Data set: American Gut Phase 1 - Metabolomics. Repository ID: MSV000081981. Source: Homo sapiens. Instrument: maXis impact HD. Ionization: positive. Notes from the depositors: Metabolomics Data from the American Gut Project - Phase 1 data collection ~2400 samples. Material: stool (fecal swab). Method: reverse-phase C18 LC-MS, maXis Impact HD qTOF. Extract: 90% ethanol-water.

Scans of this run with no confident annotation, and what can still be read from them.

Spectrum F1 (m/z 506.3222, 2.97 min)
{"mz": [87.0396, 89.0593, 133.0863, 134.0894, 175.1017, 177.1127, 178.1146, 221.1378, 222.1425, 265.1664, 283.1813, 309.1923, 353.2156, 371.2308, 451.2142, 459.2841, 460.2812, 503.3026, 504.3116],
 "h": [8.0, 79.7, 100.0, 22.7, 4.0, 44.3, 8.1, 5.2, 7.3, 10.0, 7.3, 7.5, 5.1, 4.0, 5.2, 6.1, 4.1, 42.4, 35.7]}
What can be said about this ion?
By mass alone: 133.0863 C6H13O3+, 89.0593 C4H9O2+. Commonly read as 133.0863 (polyethylene glycol unit), 89.0593 (polyethylene glycol unit), though other structures fit.

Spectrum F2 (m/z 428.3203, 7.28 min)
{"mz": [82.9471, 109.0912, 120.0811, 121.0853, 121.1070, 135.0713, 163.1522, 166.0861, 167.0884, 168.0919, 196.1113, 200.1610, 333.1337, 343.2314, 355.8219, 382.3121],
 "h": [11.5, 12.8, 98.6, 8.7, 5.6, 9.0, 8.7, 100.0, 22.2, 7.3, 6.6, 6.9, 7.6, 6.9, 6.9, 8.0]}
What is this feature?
Ranked ion formulas (unconfirmed): C24H46NO3S+ (score 0.33, explains 63%). By mass alone: 120.0811 C8H10N+. Commonly read as 120.0811 (phenylalanine immonium), though other structures fit.

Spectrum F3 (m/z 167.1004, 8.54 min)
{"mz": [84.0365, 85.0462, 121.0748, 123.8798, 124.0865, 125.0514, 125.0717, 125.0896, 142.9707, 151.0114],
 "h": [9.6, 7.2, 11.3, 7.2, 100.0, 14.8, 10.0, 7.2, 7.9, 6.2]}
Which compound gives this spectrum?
Tentative composition C8H12N3O+. The selected precursor is its M+1 isotope peak.

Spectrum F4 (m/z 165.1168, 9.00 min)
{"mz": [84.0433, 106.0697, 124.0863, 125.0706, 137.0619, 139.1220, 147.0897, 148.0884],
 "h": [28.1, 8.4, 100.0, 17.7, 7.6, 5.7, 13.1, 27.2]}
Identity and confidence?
Unknown.

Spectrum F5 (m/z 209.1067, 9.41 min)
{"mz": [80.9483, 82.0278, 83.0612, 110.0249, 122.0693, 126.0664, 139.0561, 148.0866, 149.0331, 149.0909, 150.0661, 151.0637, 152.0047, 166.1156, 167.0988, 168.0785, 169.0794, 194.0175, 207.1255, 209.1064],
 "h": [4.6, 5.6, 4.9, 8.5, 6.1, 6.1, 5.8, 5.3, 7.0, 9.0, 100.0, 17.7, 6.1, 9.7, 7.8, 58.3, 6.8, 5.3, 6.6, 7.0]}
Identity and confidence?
Unassigned.

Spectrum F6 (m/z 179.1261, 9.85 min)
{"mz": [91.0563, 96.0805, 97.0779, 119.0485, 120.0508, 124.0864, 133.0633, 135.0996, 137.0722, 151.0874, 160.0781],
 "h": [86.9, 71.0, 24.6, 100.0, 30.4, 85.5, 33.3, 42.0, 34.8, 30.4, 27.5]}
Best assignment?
Composition C11H16NO+; not identified further. The selected precursor is its M+1 isotope peak.

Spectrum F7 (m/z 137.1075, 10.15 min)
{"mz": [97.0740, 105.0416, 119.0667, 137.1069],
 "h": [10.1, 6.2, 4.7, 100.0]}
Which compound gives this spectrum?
C8H13N2+; most likely C8H12N2 as [M+H]+. No structure assigned.
